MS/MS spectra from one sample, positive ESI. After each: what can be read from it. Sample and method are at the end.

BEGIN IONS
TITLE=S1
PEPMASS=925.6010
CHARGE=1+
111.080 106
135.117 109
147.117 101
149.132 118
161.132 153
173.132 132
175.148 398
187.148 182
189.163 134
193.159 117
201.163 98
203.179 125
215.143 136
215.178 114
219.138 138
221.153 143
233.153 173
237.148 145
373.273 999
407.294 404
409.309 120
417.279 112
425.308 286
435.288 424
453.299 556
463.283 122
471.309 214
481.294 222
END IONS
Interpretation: Fragments: 481.294 C30H41O5+, 453.299 C29H41O4+, 435.288 C29H39O3+, 407.294 C28H39O2+, 373.273 C24H37O3+, 175.148 C13H19+. Tentative composition C54H85O12+. (p = 0.80). Retention time: 12.8 min.

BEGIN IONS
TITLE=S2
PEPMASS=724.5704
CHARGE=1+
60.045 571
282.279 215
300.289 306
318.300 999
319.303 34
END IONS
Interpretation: Assigned ions: 318.300 C18H40NO3+, 300.289 C18H38NO2+, 282.279 C18H36NO+, 60.045 C2H6NO+. Tentative composition C42H78NO8+. (p = 0.74). Retention time: 12.8 min.

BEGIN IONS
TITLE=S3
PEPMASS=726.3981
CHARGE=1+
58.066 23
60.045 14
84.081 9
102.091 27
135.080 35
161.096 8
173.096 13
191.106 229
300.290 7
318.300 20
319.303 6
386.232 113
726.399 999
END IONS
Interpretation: Fragments with one fitting formula: 135.080 C9H11O+, 102.091 C5H12NO+. Tentative formulas, best first: C44H56NO8+ (score 0.49, explains 78%). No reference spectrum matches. Retention time: 12.8 min.

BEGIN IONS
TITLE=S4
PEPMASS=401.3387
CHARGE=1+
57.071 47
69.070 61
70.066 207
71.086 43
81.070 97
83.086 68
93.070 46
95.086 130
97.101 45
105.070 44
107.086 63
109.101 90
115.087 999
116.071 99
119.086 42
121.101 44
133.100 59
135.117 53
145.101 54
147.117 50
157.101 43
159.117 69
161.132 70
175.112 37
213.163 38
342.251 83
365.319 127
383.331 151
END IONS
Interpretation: Neutral losses: 2 H2O to 365.319. Fragments with one fitting formula: 116.071 C5H10NO2+, 115.087 C5H11N2O+, 109.101 C8H13+, 95.086 C7H11+, 81.070 C6H9+. No formula scored well. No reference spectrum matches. Retention time: 12.8 min.

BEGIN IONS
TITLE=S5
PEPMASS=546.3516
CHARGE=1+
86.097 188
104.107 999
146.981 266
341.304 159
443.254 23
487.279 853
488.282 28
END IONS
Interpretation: Neutral losses: C3H9N to 487.279. Ion C26H54NNaO7P+, likely [M+Na]+ of C26H54NO7P; structure open. Class: Glycerophospholipids. (p = 0.97). Retention time: 12.8 min.

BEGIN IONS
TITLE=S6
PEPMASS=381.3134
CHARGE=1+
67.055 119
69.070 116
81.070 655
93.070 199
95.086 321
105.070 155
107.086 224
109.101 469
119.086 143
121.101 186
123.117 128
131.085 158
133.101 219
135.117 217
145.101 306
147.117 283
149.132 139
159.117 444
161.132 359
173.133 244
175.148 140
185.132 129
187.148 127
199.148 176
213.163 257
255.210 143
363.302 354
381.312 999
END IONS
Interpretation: Fragments with one fitting formula: 161.132 C12H17+, 159.117 C12H15+, 145.101 C11H13+, 109.101 C8H13+, 95.086 C7H11+. No formula scored well. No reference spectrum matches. Retention time: 12.9 min.

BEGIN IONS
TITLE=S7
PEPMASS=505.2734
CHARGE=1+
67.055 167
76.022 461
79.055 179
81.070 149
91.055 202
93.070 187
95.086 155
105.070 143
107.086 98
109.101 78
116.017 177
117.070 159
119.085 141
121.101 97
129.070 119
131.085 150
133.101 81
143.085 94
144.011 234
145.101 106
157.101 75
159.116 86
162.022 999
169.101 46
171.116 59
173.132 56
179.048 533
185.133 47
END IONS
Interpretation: Tentative composition C27H41N2O5S+. (p = 0.64). Retention time: 12.7 min.

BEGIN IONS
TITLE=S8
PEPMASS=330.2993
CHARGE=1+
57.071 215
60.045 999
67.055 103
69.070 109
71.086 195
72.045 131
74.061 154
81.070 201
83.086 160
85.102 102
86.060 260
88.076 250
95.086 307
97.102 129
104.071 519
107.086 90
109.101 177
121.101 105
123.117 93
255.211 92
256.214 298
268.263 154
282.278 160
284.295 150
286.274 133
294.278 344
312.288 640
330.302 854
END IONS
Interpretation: Neutral losses: H2O to 312.288, 2 H2O to 294.278, CH2O2 to 284.295. Peaks explained: 104.071 C4H10NO2+, 60.045 C2H6NO+. Ion C19H40NO3+, likely [M+H]+ of C19H39NO3; structure open. (p = 0.70). Retention time: 13.0 min.

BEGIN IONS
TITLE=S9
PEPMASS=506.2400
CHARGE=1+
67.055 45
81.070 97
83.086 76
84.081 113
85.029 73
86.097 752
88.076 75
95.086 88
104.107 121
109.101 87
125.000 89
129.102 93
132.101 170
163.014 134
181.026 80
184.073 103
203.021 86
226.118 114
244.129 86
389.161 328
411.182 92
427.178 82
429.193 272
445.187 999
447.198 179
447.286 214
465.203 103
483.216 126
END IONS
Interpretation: Fragments with one fitting formula: 132.101 C6H14NO2+, 129.102 C6H13N2O+, 104.107 C5H14NO+, 86.097 C5H12N+, 81.070 C6H9+. No formula scored well. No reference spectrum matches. Retention time: 13.0 min.

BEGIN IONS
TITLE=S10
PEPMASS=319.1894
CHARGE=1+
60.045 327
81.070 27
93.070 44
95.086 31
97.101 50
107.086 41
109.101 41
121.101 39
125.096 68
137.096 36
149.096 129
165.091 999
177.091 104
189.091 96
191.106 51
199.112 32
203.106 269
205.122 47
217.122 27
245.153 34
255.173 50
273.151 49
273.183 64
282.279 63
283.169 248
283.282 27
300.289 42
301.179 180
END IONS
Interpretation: Neutral losses: H2O to 301.179, 2 H2O to 283.169. Main product ions: 203.106 C13H15O2+, 165.091 C10H13O2+. Ion C19H27O4+, likely [M+H]+ of C19H26O4; structure open. (p = 0.84). Retention time: 12.9 min.
Candidates for C19H26O4 [M+H]+, with the chance of each: Cc1c(C)c2c(c(C)c1O)C=CC(C)(CCCC(C)C(=O)O)O2 (in silico) (12%) | something else (88%)

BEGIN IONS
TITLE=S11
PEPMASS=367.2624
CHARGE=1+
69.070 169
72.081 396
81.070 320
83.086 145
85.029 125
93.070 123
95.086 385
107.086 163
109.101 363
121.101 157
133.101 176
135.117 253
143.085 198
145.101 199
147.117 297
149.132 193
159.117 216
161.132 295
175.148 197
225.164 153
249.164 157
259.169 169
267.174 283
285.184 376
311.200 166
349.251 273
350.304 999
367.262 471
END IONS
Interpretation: Neutral losses: H2O to 349.251, C4H8 to 311.200. Tentative composition C25H35O2+. (p = 0.55). Retention time: 12.9 min.

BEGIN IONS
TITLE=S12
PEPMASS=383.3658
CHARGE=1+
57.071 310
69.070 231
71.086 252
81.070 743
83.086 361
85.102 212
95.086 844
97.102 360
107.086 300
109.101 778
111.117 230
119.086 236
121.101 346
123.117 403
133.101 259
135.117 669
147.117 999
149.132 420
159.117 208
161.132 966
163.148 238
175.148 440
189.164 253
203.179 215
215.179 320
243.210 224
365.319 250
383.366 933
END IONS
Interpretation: Fragments with one fitting formula: 161.132 C12H17+, 147.117 C11H15+, 109.101 C8H13+, 95.086 C7H11+, 81.070 C6H9+. No formula scored well. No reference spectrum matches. Retention time: 12.8 min.

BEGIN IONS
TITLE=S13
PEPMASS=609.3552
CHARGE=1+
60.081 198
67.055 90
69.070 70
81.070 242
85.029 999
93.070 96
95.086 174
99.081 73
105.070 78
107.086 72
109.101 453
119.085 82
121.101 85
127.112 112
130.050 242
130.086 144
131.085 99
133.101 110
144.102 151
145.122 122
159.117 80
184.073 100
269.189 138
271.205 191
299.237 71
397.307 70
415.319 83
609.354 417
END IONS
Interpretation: Tentative formulas, best first: C32H53N2O7S+ (score 0.65, explains 91%). If C32H53N2O7S+: main product ions: 271.205 C19H27O+, 130.050 C5H8NO3+, 109.101 C8H13+, 85.029 C4H5O2+, 81.070 C6H9+, 60.081 C3H10N+. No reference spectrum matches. Retention time: 12.8 min.

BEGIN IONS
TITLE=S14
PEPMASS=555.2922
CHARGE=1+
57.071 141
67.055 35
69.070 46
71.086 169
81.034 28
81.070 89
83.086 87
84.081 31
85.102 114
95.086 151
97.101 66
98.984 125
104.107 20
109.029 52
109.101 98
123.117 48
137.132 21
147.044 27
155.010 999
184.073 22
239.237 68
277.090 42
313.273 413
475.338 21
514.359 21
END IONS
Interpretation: Peaks explained: 313.273 C19H37O3+, 155.010 C3H8O5P+, 95.086 C7H11+, 71.086 C5H11+. Probably LPI 16:0, C25H49O12P, as [M+H-H2O]+. (p = 0.82). Retention time: 12.9 min.

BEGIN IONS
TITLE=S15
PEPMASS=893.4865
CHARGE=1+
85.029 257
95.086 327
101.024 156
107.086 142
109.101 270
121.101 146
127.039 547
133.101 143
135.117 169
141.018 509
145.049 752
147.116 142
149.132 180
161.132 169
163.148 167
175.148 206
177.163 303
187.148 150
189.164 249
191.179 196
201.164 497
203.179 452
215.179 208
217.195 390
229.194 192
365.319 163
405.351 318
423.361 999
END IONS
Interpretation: Fragment formulas: 423.361 C30H47O+, 203.179 C15H23+, 201.164 C15H21+, 145.049 C6H9O4+, 141.018 C6H5O4+, 127.039 C6H7O3+. Tentative composition C47H73O16+. (p = 0.72). Retention time: 12.9 min.

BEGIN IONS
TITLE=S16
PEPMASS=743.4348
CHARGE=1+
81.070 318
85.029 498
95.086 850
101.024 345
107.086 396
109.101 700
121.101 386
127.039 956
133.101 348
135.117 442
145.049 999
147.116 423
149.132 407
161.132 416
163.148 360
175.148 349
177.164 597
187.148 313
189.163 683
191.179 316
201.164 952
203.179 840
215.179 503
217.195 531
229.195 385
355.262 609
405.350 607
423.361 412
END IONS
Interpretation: Tentative formulas, best first: C42H63O11+ (score 0.73, explains 100%). Top candidate: [M+H]+ of C42H62O11. If C42H63O11+: fragments: 145.049 C6H9O4+, 127.039 C6H7O3+. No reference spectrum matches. Retention time: 13.0 min.

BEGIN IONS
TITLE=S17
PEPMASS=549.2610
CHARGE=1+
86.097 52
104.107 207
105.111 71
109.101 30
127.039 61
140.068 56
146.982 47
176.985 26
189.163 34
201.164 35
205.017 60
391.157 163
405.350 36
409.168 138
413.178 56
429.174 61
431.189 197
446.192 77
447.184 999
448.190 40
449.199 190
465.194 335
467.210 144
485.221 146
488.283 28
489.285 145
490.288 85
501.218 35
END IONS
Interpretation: Fragments with one fitting formula: 127.039 C6H7O3+, 104.107 C5H14NO+, 86.097 C5H12N+. Commonly read as 104.107 (choline), though other structures fit. No formula scored well. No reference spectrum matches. Retention time: 12.9 min.

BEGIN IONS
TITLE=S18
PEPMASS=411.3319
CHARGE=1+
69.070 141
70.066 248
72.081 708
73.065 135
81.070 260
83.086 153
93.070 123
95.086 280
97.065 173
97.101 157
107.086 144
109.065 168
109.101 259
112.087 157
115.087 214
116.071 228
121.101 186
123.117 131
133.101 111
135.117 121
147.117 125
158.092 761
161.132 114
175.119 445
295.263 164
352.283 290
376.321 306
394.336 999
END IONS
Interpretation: Fragments with one fitting formula: 158.092 C6H12N3O2+, 109.101 C8H13+, 95.086 C7H11+, 81.070 C6H9+, 70.066 C4H8N+. Commonly read as 70.066 (proline immonium), though other structures fit. No formula scored well. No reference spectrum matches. Retention time: 12.8 min.

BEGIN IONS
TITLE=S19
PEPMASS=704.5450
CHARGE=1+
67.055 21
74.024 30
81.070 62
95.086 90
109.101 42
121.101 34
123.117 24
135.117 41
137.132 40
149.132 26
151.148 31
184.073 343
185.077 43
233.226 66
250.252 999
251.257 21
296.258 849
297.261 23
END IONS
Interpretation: Fragments with one fitting formula: 95.086 C7H11+, 81.070 C6H9+. No formula scored well. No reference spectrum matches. Retention time: 12.9 min.

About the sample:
Organism or sample type: Mus musculus
This injection: treatment: high-fat diet
Data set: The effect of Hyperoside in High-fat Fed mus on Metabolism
Keywords: hyperin, intestinal flora, transcriptomics, metabolomics
